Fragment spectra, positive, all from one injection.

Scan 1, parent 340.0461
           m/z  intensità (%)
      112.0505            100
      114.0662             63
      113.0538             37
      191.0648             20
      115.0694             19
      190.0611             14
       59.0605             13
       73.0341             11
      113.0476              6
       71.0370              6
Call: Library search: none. Formula: undetermined. Low-mass fragments fit 114.0662 C4H8N3O+, 112.0505 C4H6N3O+, 59.0605 C2H7N2+. Elutes at 12.3 min.

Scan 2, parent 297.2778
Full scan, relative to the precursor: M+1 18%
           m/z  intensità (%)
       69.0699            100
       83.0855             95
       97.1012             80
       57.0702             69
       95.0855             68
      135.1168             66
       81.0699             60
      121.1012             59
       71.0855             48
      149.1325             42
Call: Tentatively the lipid FA 18:1 methyl ester (C19H36O2, [M+H]+). Estimated probability 0.65. Elutes at 7.5 min.
Assigned peaks: 57.0702: C4H9+; 69.0699: C5H9+; 71.0855: C5H11+; 81.0699: C6H9+; 83.0855: C6H11+; 95.0855: C7H11+; 97.1012: C7H13+; 121.1012: C9H13+; 135.1168: C10H15+; 149.1325: C11H17+

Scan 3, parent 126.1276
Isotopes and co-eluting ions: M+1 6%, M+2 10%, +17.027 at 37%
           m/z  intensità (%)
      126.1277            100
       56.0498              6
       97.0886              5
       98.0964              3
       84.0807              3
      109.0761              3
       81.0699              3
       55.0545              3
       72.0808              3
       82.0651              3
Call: C8H16N+; most likely C8H15N as [M+H]+. No structure assigned. Estimated probability 0.73. Elutes at 8.2 min.
Assigned peaks: 55.0545: C4H7+ (C4H9N lost); 56.0498: C3H6N+ (C5H10 lost); 72.0808: C4H10N+ (C4H6 lost); 81.0699: C6H9+ (C2H7N lost); 82.0651: C5H8N+ (C3H8 lost); 84.0807: C5H10N+ (C3H6 lost); 98.0964: C6H12N+ (C2H4 lost); 126.1277: C8H16N+ precursor

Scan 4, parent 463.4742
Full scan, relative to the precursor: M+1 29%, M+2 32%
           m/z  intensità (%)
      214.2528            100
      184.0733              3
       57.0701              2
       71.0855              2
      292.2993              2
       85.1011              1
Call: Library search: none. Tentative formulas, best first: C29H59N4+ (score 0.26, explains 90%). Elutes at 10.9 min.

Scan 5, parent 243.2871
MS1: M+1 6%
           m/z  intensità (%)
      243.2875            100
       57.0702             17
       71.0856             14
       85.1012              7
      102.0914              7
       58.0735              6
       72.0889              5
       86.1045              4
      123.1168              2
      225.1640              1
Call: Composition C16H36N+; not identified further. What was isolated is the M+1 isotope of that ion. Estimated probability 0.97. Elutes at 10.0 min.

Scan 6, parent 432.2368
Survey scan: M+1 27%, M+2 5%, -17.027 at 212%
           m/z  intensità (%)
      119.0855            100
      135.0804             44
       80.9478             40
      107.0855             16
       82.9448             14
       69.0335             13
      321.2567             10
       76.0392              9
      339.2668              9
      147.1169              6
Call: Best ion formula, uncertain: C24H34NO6+. Estimated probability 0.52. Elutes at 10.5 min.
Assigned peaks: 69.0335: C4H5O+; 76.0392: C2H6NO2+; 107.0855: C8H11+; 119.0855: C9H11+; 135.0804: C9H11O+; 147.1169: C11H15+

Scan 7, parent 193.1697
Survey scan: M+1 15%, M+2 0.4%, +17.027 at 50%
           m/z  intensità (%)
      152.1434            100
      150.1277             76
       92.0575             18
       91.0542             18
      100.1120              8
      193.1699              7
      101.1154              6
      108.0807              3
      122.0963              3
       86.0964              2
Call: Best ion formula, uncertain: C12H21N2+. Estimated probability 0.86. Elutes at 11.6 min.
Assigned peaks: 91.0542: C7H7+; 100.1120: C6H14N+ (C6H7N lost); 150.1277: C10H16N+ (C2H5N lost); 152.1434: C10H18N+ (C2H3N lost); 193.1699: C12H21N2+ precursor

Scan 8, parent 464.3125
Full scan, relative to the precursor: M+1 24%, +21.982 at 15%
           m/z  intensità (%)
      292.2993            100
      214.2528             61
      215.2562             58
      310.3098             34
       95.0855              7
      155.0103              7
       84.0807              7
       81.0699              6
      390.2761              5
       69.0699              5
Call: Probably LPE O-18:2, C23H46NO6P, as [M+H]+. Estimated probability 0.89. Elutes at 10.9 min.
Assigned peaks: 69.0699: C5H9+; 81.0699: C6H9+; 84.0807: C5H10N+; 95.0855: C7H11+; 155.0103: C3H8O5P+; 214.2528: C14H32N+; 292.2993: C20H38N+; 310.3098: C20H40NO+; 390.2761: C20H41NO4P+ (C3H6O2 lost)

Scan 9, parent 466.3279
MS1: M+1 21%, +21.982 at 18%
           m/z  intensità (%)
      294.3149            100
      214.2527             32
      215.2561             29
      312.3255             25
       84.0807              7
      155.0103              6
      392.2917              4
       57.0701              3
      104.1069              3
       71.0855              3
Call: C23H49NO6P+; most likely C23H48NO6P as [M+H]+. No structure assigned. Likely class: Glycerophospholipids. Estimated probability 0.86. Elutes at 10.8 min.
Assigned peaks: 84.0807: C5H10N+; 155.0103: C3H8O5P+; 214.2527: C14H32N+; 294.3149: C20H40N+; 312.3255: C20H42NO+; 392.2917: C20H43NO4P+ (C3H6O2 lost)

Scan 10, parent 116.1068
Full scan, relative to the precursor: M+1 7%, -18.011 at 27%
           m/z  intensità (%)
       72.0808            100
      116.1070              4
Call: Composition C6H14NO+; not identified further. This scan alone may not settle the call. Estimated probability 0.98. Elutes at 6.9 min.
Assigned peaks: 72.0808: C4H10N+ (C2H4O lost); 116.1070: C6H14NO+ precursor

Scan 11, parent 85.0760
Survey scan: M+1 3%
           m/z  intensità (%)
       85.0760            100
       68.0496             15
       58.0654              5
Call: C4H9N2+; most likely C4H8N2 as [M+H]+. No structure assigned. Estimated probability 0.70. Elutes at 8.4 min.
Assigned peaks: 58.0654: C3H8N+ (HCN lost); 68.0496: C4H6N+ (NH3 lost); 85.0760: C4H9N2+ precursor
Ranked candidates for C4H8N2 [M+H]+: 0.12 4-aminobutanenitrile, N#CCCCN; 0.04 3,4-dihydro-2H-pyrrol-5-amine, NC1=NCCC1; 0.84 something else

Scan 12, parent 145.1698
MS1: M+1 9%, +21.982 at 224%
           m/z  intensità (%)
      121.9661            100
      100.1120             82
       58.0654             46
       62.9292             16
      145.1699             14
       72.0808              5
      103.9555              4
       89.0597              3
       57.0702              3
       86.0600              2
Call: C8H21N2+; most likely C8H20N2 as [M+H]+. No structure assigned. Likely class: Organonitrogen compounds. Estimated probability 0.99. Elutes at 9.9 min.
Assigned peaks: 58.0654: C3H8N+ (C5H13N lost); 72.0808: C4H10N+ (C4H11N lost); 100.1120: C6H14N+ (C2H7N lost); 145.1699: C8H21N2+ precursor
Ranked candidates for C8H20N2 [M+H]+: 0.08 1-N,1-N,3-N,3-N-tetramethylbutane-1,3-diamine, CC(CCN(C)C)N(C)C; 0.03 1-N,3-N-diethylbutane-1,3-diamine, CCNCCC(C)NCC; 0.89 something else

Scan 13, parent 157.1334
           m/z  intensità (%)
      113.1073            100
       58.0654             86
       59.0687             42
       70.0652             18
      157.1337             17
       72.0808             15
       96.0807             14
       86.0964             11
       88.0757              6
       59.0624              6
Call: C8H17N2O+; most likely C8H16N2O as [M+H]+. No structure assigned. Estimated probability 0.78. The spectrum may be mixed. Elutes at 6.0 min.
Assigned peaks: 58.0654: C3H8N+ (C5H9NO lost); 70.0652: C4H8N+ (C4H9NO lost); 72.0808: C4H10N+ (C4H7NO lost); 86.0964: C5H12N+ (C3H5NO lost); 88.0757: C4H10NO+ (C4H7N lost); 96.0807: C6H10N+ (C2H7NO lost); 113.1073: C6H13N2+ (C2H4O lost); 157.1337: C8H17N2O+ precursor

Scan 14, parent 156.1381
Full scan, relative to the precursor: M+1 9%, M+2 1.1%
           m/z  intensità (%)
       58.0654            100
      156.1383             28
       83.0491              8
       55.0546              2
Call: [M+H]+ of C9H17NO, probably Triacetonamine, CC1(C)CC(=O)CC(C)(C)N1. Likely class: Piperidines. Estimated probability 0.86. Elutes at 6.3 min.
Assigned peaks: 58.0654: C3H8N+ (C6H10O lost); 83.0491: C5H7O+ (C4H11N lost); 156.1383: C9H18NO+ precursor
Ranked candidates for C9H17NO [M+H]+: 0.86 Triacetonamine, CC1(C)CC(=O)CC(C)(C)N1; 0.14 something else

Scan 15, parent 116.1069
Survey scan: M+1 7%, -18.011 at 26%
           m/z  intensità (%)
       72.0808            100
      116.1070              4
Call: Composition C6H14NO+; not identified further. This scan alone may not settle the call. Estimated probability 0.98. Elutes at 7.7 min.
Assigned peaks: 72.0808: C4H10N+ (C2H4O lost); 116.1070: C6H14NO+ precursor

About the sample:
Organism or sample type: Mus musculus
MS platform: Thermo Exactive Plus Orbitrap
Sample: method: HILIC, positive mode; treatment: LPS; material: bone marrow-derived macrophages; genotype: wild type; time: 9 h; chromatography: HILIC; XBridge BEH Amide (150 x 2.1mm, 2.5um)
Data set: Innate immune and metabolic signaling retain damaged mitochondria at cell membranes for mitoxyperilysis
